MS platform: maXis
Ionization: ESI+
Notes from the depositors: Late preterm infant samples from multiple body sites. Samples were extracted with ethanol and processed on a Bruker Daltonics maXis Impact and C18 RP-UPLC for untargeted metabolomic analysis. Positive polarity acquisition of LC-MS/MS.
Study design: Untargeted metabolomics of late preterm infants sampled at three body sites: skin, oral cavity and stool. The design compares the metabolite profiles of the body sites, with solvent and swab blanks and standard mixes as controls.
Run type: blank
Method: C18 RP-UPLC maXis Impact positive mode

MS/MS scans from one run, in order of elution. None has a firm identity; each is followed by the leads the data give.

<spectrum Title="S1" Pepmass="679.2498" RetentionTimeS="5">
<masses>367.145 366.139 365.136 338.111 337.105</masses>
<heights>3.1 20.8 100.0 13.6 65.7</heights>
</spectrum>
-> Candidate ion formulas, none certain: C29H43O18+ (score 0.08, explains 94%).

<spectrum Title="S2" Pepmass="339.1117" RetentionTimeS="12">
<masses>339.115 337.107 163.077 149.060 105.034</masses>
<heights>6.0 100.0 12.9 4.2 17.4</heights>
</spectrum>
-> Tentatively Diethylene glycol dibenzoate, O=C(OCCOCCOC(=O)c1ccccc1)c1ccccc1 (C18H18O5, [M+Na]+). What was isolated is the M+2 isotope of that ion. (p = 0.64)

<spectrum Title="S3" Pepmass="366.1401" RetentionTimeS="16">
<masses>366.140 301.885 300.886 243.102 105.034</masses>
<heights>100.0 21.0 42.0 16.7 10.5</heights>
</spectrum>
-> Ion formula C14H24NO10+; adduct and structure open. This scan alone may not settle the call.

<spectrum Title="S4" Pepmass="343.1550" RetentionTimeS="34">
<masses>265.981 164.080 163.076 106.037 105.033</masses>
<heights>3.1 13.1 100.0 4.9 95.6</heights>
<annotation>"" "" "C10H11O2+" "" "C7H5O+"</annotation>
</spectrum>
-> Tentatively Di(propylene glycol) dibenzoate, CC(COCC(C)OC(=O)c1ccccc1)OC(=O)c1ccccc1 (C20H22O5, [M+H]+). Class: Benzene and substituted derivatives. (p = 0.61).
Candidates for C20H22O5 [M+H]+, with the chance of each: Di(propylene glycol) dibenzoate, CC(COCC(C)OC(=O)c1ccccc1)OC(=O)c1ccccc1 61%; 2-(2-benzoyloxypropoxy)propyl benzoate, CC(COC(=O)c1ccccc1)OCC(C)OC(=O)c1ccccc1 11%; 3-(3-benzoyloxypropoxy)propyl benzoate, O=C(OCCCOCCCOC(=O)c1ccccc1)c1ccccc1 10%; 2-(1-benzoyloxypropan-2-yloxy)propyl benzoate, CC(COC(=O)c1ccccc1)OC(C)COC(=O)c1ccccc1 9%; none of these 9%

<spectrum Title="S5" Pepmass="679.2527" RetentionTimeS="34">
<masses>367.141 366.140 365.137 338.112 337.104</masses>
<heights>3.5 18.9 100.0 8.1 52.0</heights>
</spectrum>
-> Candidate ion formulas, none certain: C40H39O10+ (score 0.16, explains 100%).

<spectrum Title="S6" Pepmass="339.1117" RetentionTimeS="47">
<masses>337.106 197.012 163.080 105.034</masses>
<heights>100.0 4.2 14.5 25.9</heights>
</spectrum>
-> Tentatively Diethylene glycol dibenzoate, O=C(OCCOCCOC(=O)c1ccccc1)c1ccccc1 (C18H18O5, [M+Na]+). What was isolated is the M+2 isotope of that ion. (p = 0.53)

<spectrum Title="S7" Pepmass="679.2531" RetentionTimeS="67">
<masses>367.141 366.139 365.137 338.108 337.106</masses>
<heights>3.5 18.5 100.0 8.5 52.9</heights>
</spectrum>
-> Candidate ion formulas, none certain: C40H39O10+ (score 0.16, explains 100%).

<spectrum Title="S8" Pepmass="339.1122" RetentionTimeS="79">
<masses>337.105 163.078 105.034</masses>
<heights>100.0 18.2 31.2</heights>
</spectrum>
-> Tentatively Diethylene glycol dibenzoate, O=C(OCCOCCOC(=O)c1ccccc1)c1ccccc1 (C18H18O5, [M+Na]+). What was isolated is the M+2 isotope of that ion. (p = 0.64)

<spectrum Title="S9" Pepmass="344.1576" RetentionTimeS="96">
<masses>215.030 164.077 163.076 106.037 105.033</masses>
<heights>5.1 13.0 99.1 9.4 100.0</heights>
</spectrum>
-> Likely Di(propylene glycol) dibenzoate, CC(COCC(C)OC(=O)c1ccccc1)OC(=O)c1ccccc1 or a close isomer (C20H22O5, [M+H]+). What was isolated is the M+1 isotope of that ion. (p = 0.74)

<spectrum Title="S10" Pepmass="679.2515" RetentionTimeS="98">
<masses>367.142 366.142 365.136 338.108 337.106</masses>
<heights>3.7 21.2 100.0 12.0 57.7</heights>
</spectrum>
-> Candidate ion formulas, none certain: C40H39O10+ (score 0.13, explains 100%).

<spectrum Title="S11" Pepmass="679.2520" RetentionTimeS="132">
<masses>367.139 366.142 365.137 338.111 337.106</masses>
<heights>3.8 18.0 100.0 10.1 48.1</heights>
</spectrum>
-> Candidate ion formulas, none certain: C40H39O10+ (score 0.13, explains 100%).

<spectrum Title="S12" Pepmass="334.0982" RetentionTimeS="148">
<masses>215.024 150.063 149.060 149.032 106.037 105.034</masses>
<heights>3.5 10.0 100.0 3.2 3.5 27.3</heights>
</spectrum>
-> Not annotated.

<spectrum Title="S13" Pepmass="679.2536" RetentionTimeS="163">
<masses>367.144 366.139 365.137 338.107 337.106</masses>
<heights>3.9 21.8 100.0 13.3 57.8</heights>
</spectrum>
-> Candidate ion formulas, none certain: C40H39O10+ (score 0.17, explains 100%).

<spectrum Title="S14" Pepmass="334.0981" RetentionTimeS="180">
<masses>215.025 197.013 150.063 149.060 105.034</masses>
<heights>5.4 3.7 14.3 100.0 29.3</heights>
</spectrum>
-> No confident match or formula.

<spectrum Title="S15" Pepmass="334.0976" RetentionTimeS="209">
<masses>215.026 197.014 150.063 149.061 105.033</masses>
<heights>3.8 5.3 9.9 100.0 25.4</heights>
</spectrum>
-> Unknown.

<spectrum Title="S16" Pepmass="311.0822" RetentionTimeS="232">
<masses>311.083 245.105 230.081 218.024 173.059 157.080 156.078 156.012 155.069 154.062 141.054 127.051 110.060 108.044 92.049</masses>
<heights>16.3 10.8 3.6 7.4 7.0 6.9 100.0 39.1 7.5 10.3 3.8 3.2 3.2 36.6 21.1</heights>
<annotation>"precursor" "C12H13N4O2+" "" "C6H8N3O4S+" "" "" "C6H10N3O2+" "C6H6NO2S+" "" "C6H8N3O2+" "" "" "" "C6H6NO+" "C6H6N+"</annotation>
</spectrum>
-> Likely Sulfadimethoxine, COc1cc(NS(=O)(=O)c2ccc(N)cc2)nc(OC)n1 (C12H14N4O4S, [M+H]+). Class: Benzene and substituted derivatives. (p = 0.79).
Candidates for C12H14N4O4S [M+H]+, with the chance of each: Sulfadimethoxine, COc1cc(NS(=O)(=O)c2ccc(N)cc2)nc(OC)n1 79%; sulphamoprine, COc1cc(OC)nc(NS(=O)(=O)c2ccc(N)cc2)n1 9%; Sulfadoxine, COc1ncnc(NS(=O)(=O)c2ccc(N)cc2)c1OC 5%; none of these 7%

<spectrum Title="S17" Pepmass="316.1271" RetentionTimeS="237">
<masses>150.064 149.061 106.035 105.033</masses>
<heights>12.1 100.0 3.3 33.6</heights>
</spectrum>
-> Likely Diethylene glycol dibenzoate, O=C(OCCOCCOC(=O)c1ccccc1)c1ccccc1 (C18H18O5, [M+H]+). What was isolated is the M+1 isotope of that ion. (p = 0.77)

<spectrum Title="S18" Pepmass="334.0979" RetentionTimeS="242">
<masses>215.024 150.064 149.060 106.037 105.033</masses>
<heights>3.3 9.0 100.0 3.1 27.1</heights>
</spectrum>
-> No confident match or formula.

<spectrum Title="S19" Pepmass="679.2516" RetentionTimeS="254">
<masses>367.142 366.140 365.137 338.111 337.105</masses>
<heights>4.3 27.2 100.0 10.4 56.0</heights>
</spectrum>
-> Candidate ion formulas, none certain: C40H39O10+ (score 0.13, explains 100%).
